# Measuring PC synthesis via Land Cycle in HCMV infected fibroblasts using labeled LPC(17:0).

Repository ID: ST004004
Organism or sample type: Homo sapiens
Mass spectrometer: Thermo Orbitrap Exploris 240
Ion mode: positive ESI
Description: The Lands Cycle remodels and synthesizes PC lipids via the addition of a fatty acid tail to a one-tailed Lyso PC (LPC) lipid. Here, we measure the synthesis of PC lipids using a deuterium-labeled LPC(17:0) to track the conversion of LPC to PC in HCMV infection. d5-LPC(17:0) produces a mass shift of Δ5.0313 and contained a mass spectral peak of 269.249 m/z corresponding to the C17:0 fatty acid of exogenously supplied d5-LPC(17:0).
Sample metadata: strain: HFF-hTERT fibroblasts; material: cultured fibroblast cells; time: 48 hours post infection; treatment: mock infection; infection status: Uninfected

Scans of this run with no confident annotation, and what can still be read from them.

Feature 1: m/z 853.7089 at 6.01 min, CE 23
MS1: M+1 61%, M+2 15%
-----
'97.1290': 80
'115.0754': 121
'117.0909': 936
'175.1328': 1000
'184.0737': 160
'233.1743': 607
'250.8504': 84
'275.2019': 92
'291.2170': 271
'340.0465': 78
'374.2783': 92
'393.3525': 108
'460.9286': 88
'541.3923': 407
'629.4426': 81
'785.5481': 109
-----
Not annotated.

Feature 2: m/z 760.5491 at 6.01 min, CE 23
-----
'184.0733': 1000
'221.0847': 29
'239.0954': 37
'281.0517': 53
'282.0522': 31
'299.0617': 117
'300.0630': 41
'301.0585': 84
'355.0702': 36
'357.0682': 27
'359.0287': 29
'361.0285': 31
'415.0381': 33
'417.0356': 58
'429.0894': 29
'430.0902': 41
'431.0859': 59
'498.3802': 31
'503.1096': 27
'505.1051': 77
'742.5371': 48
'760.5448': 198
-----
Best ion formula, uncertain: C41H79NO9P+. The spectrum may be mixed.
Assigned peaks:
  184.0733 = C5H15NO4P+
  742.5371 = C41H77NO8P+
  760.5448 = C41H79NO9P+ (precursor)

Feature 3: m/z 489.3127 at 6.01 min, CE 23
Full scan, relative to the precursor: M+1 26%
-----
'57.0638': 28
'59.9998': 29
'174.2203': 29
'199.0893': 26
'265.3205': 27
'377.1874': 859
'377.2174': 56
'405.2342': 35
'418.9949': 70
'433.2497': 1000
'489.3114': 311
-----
Likely formula C29H45O4P ([M+H]+, ion C29H46O4P+).
Assigned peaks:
  377.1874 = C21H30O4P+
  433.2497 = C25H38O4P+
  489.3114 = C29H46O4P+ (precursor)
Chance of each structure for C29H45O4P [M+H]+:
  bis(2,4-ditert-butylphenyl) methyl phosphate, COP(=O)(Oc1ccc(C(C)(C)C)cc1C(C)(C)C)Oc1ccc(C(C)(C)C)cc1C(C)(C)C (28%)
  other (72%)

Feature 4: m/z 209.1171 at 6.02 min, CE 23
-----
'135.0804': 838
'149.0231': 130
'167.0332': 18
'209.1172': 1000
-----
Likely formula C12H16O3 ([M+H]+, ion C12H17O3+).
Assigned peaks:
  135.0804 = C9H11O+
  209.1172 = C12H17O3+ (precursor)

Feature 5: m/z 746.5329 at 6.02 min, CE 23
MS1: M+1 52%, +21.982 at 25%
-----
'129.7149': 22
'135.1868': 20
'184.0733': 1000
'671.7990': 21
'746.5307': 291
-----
Best ion formula, uncertain: C40H77NO9P+. This scan alone may not settle the call.
Assigned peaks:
  184.0733 = C5H15NO4P+
  746.5307 = C40H77NO9P+ (precursor)

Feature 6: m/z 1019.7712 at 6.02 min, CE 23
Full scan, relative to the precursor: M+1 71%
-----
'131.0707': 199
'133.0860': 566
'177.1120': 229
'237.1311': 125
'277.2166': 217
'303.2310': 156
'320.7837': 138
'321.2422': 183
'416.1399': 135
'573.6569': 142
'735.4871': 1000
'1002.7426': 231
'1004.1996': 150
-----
Losses from the precursor: NH3 to 1002.7426.

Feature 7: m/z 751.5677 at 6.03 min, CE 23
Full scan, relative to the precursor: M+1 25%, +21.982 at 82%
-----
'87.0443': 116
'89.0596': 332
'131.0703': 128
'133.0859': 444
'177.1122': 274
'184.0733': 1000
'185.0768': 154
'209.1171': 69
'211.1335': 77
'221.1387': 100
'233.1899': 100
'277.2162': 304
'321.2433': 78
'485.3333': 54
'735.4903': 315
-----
Tentatively the lipid PS O-34:0 (C40H80NO9P, [M+H]+). What was isolated is the M+1 isotope of that ion.

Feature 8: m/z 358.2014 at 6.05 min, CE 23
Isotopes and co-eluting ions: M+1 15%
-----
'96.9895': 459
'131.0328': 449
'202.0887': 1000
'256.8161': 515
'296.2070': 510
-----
The ion is C21H28NO4+. This scan alone may not settle the call.

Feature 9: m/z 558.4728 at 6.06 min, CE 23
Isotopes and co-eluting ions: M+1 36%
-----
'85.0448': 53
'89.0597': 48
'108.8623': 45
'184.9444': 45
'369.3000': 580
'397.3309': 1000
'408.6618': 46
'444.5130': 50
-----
Best ion formula, uncertain: C32H64NO6+.
Assigned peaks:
  369.3000 = C22H41O4+
  397.3309 = C24H45O4+

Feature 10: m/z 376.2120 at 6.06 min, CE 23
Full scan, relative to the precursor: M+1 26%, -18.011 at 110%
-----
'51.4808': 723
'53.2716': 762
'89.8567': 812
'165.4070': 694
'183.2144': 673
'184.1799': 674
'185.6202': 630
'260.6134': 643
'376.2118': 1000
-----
Best ion formula, uncertain: C21H30NO5+. This ion alone may not settle the call. Much of the strong signal is not assigned to this ion.

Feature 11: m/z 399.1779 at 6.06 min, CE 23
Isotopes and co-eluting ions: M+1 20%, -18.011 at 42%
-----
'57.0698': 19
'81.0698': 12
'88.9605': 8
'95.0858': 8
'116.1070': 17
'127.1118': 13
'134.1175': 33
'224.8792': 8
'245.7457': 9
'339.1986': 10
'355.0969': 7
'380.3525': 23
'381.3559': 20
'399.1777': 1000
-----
No annotation.

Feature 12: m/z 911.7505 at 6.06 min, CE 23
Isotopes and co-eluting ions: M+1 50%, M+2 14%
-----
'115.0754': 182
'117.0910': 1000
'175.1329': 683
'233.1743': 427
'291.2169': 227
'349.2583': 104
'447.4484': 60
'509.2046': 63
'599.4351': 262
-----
No confident match or formula.

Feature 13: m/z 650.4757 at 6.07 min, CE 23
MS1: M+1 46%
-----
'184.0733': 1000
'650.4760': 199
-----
Likely formula C34H68NO8P ([M+H]+, ion C34H69NO8P+). Likely class: Glycerophospholipids. This scan alone may not settle the call.
Assigned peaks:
  184.0733 = C5H15NO4P+
  650.4760 = C34H69NO8P+ (precursor)

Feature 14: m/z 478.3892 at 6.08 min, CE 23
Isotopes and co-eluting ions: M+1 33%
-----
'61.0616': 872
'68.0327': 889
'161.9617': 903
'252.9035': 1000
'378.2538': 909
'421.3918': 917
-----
Best ion formula, uncertain: C29H52NO4+. This scan alone may not settle the call. Much of the strong signal is not assigned to this ion.

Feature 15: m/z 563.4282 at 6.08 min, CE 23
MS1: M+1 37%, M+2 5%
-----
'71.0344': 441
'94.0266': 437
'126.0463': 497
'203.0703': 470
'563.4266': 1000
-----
Best ion formula, uncertain: C32H60NaO6+.
Assigned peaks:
  126.0463 = C10H6+•
  563.4266 = C32H60NaO6+ (precursor)

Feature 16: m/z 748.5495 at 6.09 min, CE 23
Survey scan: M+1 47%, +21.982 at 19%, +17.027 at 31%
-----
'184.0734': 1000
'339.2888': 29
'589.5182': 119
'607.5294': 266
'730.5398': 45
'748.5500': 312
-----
Best ion formula, uncertain: C40H79NO9P+.
Assigned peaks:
  184.0734 = C5H15NO4P+
  589.5182 = C38H69O4+
  607.5294 = C38H71O5+
  730.5398 = C40H77NO8P+
  748.5500 = C40H79NO9P+ (precursor)

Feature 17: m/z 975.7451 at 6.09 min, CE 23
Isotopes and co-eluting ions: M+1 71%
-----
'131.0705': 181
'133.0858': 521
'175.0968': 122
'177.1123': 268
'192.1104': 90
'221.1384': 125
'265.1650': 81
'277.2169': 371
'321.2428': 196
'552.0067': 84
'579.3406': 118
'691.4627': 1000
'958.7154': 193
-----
No annotation.

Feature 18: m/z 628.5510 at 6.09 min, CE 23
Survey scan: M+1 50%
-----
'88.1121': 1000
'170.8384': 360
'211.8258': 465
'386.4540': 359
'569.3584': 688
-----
Best ion formula, uncertain: C37H74NO6+. This scan alone may not settle the call.

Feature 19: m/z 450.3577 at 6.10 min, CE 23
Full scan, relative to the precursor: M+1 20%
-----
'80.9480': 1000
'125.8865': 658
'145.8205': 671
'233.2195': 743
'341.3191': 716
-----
Best ion formula, uncertain: C27H48NO4+. Much of the strong signal is not assigned to this ion.

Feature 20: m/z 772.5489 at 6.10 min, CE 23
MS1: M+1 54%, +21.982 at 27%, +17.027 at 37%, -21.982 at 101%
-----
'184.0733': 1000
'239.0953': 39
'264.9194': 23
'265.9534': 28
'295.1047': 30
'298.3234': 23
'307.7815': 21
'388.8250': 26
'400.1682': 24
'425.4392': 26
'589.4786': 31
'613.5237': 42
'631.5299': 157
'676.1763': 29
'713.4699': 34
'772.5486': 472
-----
Best ion formula, uncertain: C42H79NO9P+. Likely class: Glycerophospholipids.
Assigned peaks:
  184.0733 = C5H15NO4P+
  631.5299 = C40H71O5+
  772.5486 = C42H79NO9P+ (precursor)

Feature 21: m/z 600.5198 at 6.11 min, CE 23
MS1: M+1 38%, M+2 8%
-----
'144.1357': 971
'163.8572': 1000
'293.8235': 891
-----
The ion is C35H70NO6+. This scan alone may not settle the call. Much of the strong signal is not assigned to this ion.

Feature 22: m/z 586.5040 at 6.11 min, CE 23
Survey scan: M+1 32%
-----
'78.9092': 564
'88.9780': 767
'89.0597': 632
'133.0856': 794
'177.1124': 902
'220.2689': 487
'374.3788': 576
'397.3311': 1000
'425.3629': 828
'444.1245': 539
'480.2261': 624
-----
Likely formula C34H64O6 ([M+NH4]+, ion C34H68NO6+).
Assigned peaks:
  397.3311 = C24H45O4+
  425.3629 = C26H49O4+
